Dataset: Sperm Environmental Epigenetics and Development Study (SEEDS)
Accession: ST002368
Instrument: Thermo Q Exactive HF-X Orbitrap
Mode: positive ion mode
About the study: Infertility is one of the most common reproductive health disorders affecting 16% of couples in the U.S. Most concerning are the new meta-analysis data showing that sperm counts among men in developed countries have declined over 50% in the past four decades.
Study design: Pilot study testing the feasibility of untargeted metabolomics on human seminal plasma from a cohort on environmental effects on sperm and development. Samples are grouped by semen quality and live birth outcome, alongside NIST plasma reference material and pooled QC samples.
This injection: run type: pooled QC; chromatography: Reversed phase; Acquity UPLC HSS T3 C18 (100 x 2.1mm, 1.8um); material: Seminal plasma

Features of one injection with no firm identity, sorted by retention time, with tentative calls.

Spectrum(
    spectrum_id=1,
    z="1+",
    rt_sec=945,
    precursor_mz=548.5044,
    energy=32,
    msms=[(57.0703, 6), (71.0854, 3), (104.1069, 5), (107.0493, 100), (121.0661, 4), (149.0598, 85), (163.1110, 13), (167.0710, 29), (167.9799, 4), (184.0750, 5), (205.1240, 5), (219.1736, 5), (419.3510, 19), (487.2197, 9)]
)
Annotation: [M+NH4]+ of C35H62O3; probably Irganox 1076, CCCCCCCCCCCCCCCCCCOC(=O)CCc1cc(C(C)(C)C)c(O)c(C(C)(C)C)c1 or a near isomer. Likely class: Fatty Acyls.
Ranked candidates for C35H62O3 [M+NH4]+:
  Irganox 1076, CCCCCCCCCCCCCCCCCCOC(=O)CCc1cc(C(C)(C)C)c(O)c(C(C)(C)C)c1, p=82%
  none of these, p=18%
Annotated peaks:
  419.3510 C27H47O3+
  219.1736 C15H23O+
  167.0710 C9H11O3+
  163.1110 C11H15O+
  149.0598 C9H9O2+
  107.0493 C7H7O+
  57.0703 C4H9+

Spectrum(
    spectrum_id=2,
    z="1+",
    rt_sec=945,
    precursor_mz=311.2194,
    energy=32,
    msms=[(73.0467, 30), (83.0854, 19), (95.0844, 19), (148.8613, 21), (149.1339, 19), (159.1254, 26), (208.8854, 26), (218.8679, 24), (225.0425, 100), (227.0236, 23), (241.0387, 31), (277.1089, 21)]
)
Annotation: Ion formula probably C16H32NaO4+. A better scan would help confirm this. The spectrum may be mixed.

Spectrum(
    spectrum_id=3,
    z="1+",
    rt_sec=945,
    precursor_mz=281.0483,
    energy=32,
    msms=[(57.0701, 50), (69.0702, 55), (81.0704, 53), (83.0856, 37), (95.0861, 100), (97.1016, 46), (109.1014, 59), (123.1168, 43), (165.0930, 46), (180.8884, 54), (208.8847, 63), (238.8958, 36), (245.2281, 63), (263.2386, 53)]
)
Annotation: Small ions: 95.0861 C7H11+, 81.0704 C6H9+, 69.0702 C5H9+, 57.0701 C4H9+. The spectrum may be mixed.

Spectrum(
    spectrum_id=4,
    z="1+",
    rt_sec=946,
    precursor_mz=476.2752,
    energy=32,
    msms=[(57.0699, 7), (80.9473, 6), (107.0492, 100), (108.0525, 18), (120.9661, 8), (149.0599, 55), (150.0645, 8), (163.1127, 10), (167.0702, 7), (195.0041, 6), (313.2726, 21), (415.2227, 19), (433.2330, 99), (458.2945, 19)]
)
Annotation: Probably LPE 16:0, C21H44NO7P, as [M+Na]+. The spectrum may be mixed.
Annotated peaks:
  433.2330 C19H39NaO7P+ (C2H5N lost)
  415.2227 C19H37NaO6P+ (C2H7NO lost)
  167.0702 C9H11O3+
  163.1127 C11H15O+
  149.0599 C9H9O2+
  107.0492 C7H7O+
  57.0699 C4H9+

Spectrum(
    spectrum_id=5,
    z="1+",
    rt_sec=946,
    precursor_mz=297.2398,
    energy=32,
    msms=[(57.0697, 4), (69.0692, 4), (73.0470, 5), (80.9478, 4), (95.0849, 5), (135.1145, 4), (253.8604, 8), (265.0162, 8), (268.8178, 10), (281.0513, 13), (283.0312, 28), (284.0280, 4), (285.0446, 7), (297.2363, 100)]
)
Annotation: Small ions: 57.0697 C4H9+. The spectrum may be mixed.

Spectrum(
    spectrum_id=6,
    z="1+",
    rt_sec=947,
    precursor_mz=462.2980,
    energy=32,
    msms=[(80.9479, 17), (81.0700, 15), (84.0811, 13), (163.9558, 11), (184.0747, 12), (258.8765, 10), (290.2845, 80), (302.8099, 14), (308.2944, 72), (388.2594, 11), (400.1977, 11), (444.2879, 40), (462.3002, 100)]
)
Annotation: A weak lead: LPE 18:1, C23H46NO7P, [M+H-H2O]+.
Annotated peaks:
  462.3002 C23H45NO6P+ (precursor)
  444.2879 C23H43NO5P+ (H2O lost)
  308.2944 C20H38NO+
  290.2845 C20H36N+
  84.0811 C5H10N+
  81.0700 C6H9+

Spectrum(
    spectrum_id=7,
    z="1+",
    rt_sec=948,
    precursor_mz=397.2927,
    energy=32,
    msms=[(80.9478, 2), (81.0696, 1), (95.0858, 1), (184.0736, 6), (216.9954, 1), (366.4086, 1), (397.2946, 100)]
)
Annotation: Small ions: 95.0858 C7H11+, 81.0696 C6H9+.

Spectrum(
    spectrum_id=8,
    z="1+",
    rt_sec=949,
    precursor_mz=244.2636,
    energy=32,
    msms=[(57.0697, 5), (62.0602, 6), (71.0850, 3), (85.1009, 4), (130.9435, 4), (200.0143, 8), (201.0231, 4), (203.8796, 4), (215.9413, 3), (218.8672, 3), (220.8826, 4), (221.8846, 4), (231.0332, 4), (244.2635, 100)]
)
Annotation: Ion C15H34NO+, likely [M+H]+ of C15H33NO; structure open.

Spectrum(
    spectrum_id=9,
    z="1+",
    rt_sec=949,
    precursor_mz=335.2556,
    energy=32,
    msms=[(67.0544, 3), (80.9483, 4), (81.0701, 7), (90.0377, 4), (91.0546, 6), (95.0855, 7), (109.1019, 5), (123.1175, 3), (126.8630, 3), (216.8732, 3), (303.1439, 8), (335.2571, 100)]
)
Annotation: Ion formula probably C21H35O3+. The spectrum may be mixed.
Annotated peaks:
  335.2571 C21H35O3+ (precursor)
  123.1175 C9H15+
  109.1019 C8H13+
  95.0855 C7H11+
  91.0546 C7H7+
  81.0701 C6H9+
  67.0544 C5H7+

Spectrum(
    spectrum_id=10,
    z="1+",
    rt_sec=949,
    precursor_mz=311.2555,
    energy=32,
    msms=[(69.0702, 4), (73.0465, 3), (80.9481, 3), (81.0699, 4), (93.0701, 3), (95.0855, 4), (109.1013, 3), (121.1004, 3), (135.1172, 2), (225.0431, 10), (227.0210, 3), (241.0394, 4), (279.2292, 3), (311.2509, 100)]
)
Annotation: Small ions: 109.1013 C8H13+, 95.0855 C7H11+, 93.0701 C7H9+, 81.0699 C6H9+, 69.0702 C5H9+. The spectrum may be mixed.

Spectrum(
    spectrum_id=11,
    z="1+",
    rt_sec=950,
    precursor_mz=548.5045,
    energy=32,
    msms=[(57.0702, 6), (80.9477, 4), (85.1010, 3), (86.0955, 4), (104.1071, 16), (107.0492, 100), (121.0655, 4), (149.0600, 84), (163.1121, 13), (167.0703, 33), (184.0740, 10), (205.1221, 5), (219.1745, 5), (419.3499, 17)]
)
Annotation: [M+NH4]+ of C35H62O3; probably Irganox 1076, CCCCCCCCCCCCCCCCCCOC(=O)CCc1cc(C(C)(C)C)c(O)c(C(C)(C)C)c1 or a near isomer. Likely class: Fatty Acyls.
Ranked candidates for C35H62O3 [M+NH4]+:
  Irganox 1076, CCCCCCCCCCCCCCCCCCOC(=O)CCc1cc(C(C)(C)C)c(O)c(C(C)(C)C)c1, p=82%
  none of these, p=18%
Annotated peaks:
  219.1745 C15H23O+
  205.1221 C13H17O2+
  167.0703 C9H11O3+
  163.1121 C11H15O+
  149.0600 C9H9O2+
  121.0655 C8H9O+
  107.0492 C7H7O+
  57.0702 C4H9+

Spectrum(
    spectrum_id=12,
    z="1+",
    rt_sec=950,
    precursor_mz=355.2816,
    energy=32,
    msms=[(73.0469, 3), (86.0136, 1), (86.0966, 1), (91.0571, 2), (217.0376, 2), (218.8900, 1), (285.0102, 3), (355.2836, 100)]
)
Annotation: Likely siloxane background ion.

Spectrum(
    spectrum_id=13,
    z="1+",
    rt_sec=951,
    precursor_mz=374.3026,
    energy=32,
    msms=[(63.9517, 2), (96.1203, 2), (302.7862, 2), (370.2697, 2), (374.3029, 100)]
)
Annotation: The ion is C22H41NNaO2+. This ion alone may not settle the call.

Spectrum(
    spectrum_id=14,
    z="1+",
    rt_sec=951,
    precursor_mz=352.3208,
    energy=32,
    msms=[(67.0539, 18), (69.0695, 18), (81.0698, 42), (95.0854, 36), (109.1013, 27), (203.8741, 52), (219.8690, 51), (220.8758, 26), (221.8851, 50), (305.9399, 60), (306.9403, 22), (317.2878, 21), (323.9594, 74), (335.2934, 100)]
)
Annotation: The ion is C22H42NO2+.

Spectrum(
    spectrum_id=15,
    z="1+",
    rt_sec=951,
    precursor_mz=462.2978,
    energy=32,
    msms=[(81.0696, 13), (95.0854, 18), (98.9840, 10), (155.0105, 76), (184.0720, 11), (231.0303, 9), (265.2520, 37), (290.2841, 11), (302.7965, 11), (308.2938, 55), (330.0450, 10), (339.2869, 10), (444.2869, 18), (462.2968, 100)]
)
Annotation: A weak lead: LPE 18:1, C23H46NO7P, [M+H-H2O]+. This ion alone may not settle the call.
Annotated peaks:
  462.2968 C23H45NO6P+ (precursor)
  444.2869 C23H43NO5P+ (H2O lost)
  290.2841 C20H36N+
  265.2520 C18H33O+
  155.0105 C3H8O5P+
  98.9840 H4O4P+
  95.0854 C7H11+
  81.0696 C6H9+

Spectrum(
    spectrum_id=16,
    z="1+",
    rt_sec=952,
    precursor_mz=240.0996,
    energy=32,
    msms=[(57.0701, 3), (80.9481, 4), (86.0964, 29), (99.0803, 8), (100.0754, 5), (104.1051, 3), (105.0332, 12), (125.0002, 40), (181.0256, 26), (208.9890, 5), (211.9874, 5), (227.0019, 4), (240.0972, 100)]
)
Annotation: Losses from the precursor: C3H9N to 181.0256, C2H8NO4P to 99.0803. Small ions: 100.0754 C5H10NO+, 99.0803 C6H11O+, 86.0964 C5H12N+, 57.0701 C4H9+. Often a marker: 86.0964 (leucine or isoleucine immonium); isomers are possible.

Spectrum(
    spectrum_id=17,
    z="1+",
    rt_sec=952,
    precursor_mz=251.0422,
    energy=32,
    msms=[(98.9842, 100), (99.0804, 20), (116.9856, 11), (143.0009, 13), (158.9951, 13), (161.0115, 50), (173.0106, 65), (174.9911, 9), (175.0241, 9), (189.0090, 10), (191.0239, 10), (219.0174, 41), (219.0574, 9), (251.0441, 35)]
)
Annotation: Likely metal adduct ion. The spectrum may be mixed.

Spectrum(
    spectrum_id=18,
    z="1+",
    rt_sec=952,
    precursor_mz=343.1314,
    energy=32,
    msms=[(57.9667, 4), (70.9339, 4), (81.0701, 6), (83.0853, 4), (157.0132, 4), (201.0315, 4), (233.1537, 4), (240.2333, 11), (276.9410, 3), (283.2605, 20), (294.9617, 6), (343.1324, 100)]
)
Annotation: Small ions: 157.0132 C6H5O5+, 83.0853 C6H11+, 81.0701 C6H9+.

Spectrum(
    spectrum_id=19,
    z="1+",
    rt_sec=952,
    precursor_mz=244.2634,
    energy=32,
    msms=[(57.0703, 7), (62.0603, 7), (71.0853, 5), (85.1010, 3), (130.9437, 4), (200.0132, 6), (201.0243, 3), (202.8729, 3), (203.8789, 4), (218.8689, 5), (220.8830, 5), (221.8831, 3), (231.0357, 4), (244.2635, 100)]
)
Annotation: Ion C15H34NO+, likely [M+H]+ of C15H33NO; structure open.

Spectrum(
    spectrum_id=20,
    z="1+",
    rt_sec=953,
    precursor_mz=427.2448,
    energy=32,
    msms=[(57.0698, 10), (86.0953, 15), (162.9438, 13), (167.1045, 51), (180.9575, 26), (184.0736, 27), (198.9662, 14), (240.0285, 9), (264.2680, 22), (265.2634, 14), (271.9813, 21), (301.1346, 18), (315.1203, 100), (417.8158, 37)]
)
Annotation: Small ions: 57.0698 C4H9+.

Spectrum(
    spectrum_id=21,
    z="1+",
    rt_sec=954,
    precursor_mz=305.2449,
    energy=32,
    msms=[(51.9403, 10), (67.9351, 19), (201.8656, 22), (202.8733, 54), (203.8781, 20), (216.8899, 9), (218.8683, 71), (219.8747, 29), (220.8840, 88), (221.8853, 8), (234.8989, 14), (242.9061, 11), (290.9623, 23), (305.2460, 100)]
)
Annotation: The ion is C18H34NaO2+. This ion alone may not settle the call. Much of the strong signal is not assigned to this ion. The spectrum may be mixed.

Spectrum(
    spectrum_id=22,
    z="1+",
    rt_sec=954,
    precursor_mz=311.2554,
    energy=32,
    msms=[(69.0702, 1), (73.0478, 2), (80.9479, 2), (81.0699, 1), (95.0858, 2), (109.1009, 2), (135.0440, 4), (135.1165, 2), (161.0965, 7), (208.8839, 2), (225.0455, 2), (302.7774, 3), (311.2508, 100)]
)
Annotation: Small ions: 109.1009 C8H13+, 95.0858 C7H11+, 81.0699 C6H9+, 69.0702 C5H9+.

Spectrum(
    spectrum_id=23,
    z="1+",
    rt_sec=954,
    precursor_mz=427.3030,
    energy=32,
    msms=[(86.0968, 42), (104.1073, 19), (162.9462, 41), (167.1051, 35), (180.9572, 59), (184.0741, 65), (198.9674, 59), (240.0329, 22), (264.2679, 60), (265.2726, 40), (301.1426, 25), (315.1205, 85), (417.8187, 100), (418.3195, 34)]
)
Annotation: Small ions: 104.1073 C5H14NO+, 86.0968 C5H12N+. Often a marker: 104.1073 (choline); isomers are possible. The spectrum may be mixed.

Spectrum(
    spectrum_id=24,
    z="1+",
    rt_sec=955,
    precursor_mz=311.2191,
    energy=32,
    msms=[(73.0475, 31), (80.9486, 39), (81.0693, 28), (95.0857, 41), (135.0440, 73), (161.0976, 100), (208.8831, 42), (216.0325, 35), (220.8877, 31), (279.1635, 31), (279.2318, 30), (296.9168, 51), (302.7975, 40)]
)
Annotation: Likely siloxane background ion. A better scan would help confirm this. The spectrum may be mixed.

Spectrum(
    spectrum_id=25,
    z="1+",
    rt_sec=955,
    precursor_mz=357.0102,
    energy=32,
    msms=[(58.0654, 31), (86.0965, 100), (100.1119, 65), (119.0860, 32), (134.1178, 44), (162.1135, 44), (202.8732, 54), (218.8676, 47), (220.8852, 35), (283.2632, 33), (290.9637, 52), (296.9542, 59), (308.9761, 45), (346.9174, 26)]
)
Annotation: Likely inorganic or metal-containing ion.

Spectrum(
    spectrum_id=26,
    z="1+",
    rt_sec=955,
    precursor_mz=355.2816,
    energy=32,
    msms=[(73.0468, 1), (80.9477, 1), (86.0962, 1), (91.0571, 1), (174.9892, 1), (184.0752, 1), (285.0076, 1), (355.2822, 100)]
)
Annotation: Likely siloxane background ion.

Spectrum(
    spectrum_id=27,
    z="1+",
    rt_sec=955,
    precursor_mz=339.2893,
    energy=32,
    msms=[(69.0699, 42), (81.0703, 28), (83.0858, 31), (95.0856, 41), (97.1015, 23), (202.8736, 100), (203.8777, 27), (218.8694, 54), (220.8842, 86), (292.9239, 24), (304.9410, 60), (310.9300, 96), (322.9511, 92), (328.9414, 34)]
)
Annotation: Ion formula probably C21H39O3+. May be an in-source fragment. Much of the strong signal is not assigned to this ion. The spectrum may be mixed.

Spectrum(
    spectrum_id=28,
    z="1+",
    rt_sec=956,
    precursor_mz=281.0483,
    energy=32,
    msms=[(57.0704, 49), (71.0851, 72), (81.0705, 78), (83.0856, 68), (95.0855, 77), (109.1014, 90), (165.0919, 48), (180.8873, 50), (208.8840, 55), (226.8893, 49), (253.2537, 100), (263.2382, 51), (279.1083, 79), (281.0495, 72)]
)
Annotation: Likely inorganic or metal-containing ion. A better scan would help confirm this. The spectrum may be mixed.

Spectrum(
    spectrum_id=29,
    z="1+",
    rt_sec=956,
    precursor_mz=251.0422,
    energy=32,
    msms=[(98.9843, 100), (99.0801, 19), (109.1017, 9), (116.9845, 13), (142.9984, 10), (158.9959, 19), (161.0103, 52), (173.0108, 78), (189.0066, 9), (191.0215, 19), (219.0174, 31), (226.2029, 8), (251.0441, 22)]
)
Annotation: Likely metal adduct ion. The spectrum may be mixed.
